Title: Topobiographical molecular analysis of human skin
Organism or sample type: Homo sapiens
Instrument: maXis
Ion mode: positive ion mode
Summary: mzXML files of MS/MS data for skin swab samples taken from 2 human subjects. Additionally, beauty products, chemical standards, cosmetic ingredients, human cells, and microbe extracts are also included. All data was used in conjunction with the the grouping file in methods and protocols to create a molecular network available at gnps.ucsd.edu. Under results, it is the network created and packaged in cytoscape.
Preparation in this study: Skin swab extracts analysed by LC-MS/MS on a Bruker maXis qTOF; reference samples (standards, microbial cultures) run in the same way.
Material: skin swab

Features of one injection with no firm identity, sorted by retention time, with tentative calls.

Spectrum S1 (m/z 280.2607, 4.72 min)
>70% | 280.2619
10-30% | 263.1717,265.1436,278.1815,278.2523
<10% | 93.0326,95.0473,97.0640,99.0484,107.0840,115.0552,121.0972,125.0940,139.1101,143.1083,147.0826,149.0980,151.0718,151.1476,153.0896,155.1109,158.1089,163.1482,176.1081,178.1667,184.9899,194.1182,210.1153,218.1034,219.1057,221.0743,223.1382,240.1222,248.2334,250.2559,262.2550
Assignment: Best ion formula, uncertain: C18H34NO+. This scan alone may not settle the call.

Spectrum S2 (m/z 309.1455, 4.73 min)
>70% | 309.1477 [C20H21O3+ precursor]
10-30% | 133.0645 [C9H9O+ (C11H12O2 lost)],137.0593 [C8H9O2+ (C12H12O lost)],161.0583 [C10H9O2+ (C10H12O lost)],162.0661,235.0747 [C16H11O2+ (C4H10O lost)]
<10% | 102.0464,103.0535 [C8H7+],107.0479 [C7H7O+],115.0513,119.0479 [C8H7O+ (C12H14O2 lost)],131.0487 [C9H7O+ (C11H14O2 lost)],147.0422 [C9H7O2+ (C11H14O lost)],147.0795 [C10H11O+ (C10H10O2 lost)],158.0669,159.0800 [C11H11O+ (C9H10O2 lost)],163.0745 [C10H11O2+ (C10H10O lost)],173.0962 [C12H13O+ (C8H8O2 lost)],175.0718,178.0755,181.0667,185.0955 [C13H13O+ (C7H8O2 lost)],201.0890 [C13H13O2+ (C7H8O lost)],207.0810 [C15H11O+ (C5H10O2 lost)],213.0540 [C13H9O3+ (C7H12 lost)],229.0847 [C14H13O3+ (C6H8 lost)],249.1249 [C18H17O+ (C2H4O2 lost)],255.0992 [C16H15O3+ (C4H6 lost)],267.1029 [C17H15O3+ (C3H6 lost)],268.1041,275.1996,277.1216 [C19H17O2+ (CH4O lost)],278.1240,281.1515 [C19H21O2+ (CO lost)],289.1792,291.1941
Assignment: Best ion formula, uncertain: C20H21O3+. This scan alone may not settle the call.

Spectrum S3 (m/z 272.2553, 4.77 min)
>70% | 254.2467 [C16H32NO+ (H2O lost)]
10-30% | 224.2336 [C15H30N+ (CH4O2 lost)],255.2499
<10% | 121.0971,139.0749,236.2382 [C16H30N+ (2 H2O lost)],237.1852,256.2538,272.2584 [C16H34NO2+ precursor]
Assignment: Best ion formula, uncertain: C16H34NO2+. This scan alone may not settle the call.

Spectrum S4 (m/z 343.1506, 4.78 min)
>70% | 163.0746 [C10H11O2+ (C10H12O3 lost)]
30-70% | 105.0332 [C7H5O+]
10-30% | 164.0770
<10% | 106.0376,107.0829,125.0930,127.0785,142.1183,151.1158,167.0129,185.1142,207.0973,225.1860,242.1009,280.2101,291.1956,307.1890,308.1979,309.2072,324.1614,326.2373,327.2095,329.1885
Assignment: [M+H]+ of C20H22O5; best candidate, uncertain: Di(propylene glycol) dibenzoate, CC(COCC(C)OC(=O)c1ccccc1)OC(=O)c1ccccc1.
Possible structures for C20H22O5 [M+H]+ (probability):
- Di(propylene glycol) dibenzoate, CC(COCC(C)OC(=O)c1ccccc1)OC(=O)c1ccccc1 0.51
- 2-(2-benzoyloxypropoxy)propyl benzoate, CC(COC(=O)c1ccccc1)OCC(C)OC(=O)c1ccccc1 0.11
- 3-(3-benzoyloxypropoxy)propyl benzoate, O=C(OCCCOCCCOC(=O)c1ccccc1)c1ccccc1 0.07
- none of these 0.31

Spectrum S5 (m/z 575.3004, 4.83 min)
>70% | 227.1267 [C12H19O4+],401.2155 [C20H33O8+ (C8H14O4 lost)],539.2829 [C28H43O10+ (2 H2O lost)]
30-70% | 213.1107 [C11H17O4+],261.1068,335.2171 [C20H31O4+],337.1025,365.1327,383.2030 [C20H31O7+ (C8H16O5 lost)],387.2019 [C19H31O8+ (C9H16O4 lost)],388.2018,521.2719 [C28H41O9+ (3 H2O lost)],540.2876,557.2891 [C28H45O11+ (H2O lost)]
10-30% | 93.0690 [C7H9+],125.0950 [C8H13O+],128.1160,139.0766,147.0803 [C10H11O+],209.1514 [C13H21O2+],227.1600,262.1102,309.1653,336.1723,338.1050,369.1887 [C19H29O7+],370.1935,379.2038,397.2321 [C25H33O4+ (C3H14O8 lost)],402.2191,415.2276 [C21H35O8+ (C7H12O4 lost)],522.2783,539.3932,540.3452,558.3037,559.3070
Assignment: Best ion formula, uncertain: C28H47O12+.

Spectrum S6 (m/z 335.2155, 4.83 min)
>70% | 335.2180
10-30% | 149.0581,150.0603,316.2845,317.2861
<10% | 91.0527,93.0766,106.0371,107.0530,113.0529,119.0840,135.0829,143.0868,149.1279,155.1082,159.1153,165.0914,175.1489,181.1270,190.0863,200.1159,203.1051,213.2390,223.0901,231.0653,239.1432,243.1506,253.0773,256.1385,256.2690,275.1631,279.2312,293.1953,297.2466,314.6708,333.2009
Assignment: Best ion formula, uncertain: C18H32NaO4+. This ion alone may not settle the call.

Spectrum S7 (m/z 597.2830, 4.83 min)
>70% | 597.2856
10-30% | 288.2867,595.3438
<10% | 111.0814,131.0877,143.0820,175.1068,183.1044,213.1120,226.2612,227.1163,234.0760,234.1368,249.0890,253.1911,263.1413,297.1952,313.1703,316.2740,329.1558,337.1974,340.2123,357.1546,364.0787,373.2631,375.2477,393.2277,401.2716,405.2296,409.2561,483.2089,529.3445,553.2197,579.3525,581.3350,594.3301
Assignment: The ion is C28H46NaO12+. This ion alone may not settle the call.

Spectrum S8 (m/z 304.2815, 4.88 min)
>70% | 304.2842 [C17H38NO3+ precursor]
30-70% | 286.2739 [C17H36NO2+ (H2O lost)]
10-30% | 268.2626 [C17H34NO+ (2 H2O lost)]
<10% | 111.1157,113.0592,125.1384,127.1301,135.1141,143.0954,145.0556,147.1161 [C11H15+ (C6H23NO3 lost)],151.0741,170.1933,191.1072,199.0768,219.0927,225.2182 [C15H29O+ (C2H9NO2 lost)],237.1032,238.2516 [C16H32N+ (CH6O3 lost)],240.2669 [C16H34N+ (CH2O2 + H2O lost)],242.2432,243.0670,250.2526 [C17H32N+ (3 H2O lost)],251.2395,256.2628 [C16H34NO+ (CH4O2 lost)],257.2646,261.1811,268.1980,269.2658,270.2701,272.1408,285.2198,287.2737,288.2805,289.1762,298.1655
Assignment: Best ion formula, uncertain: C17H38NO3+.
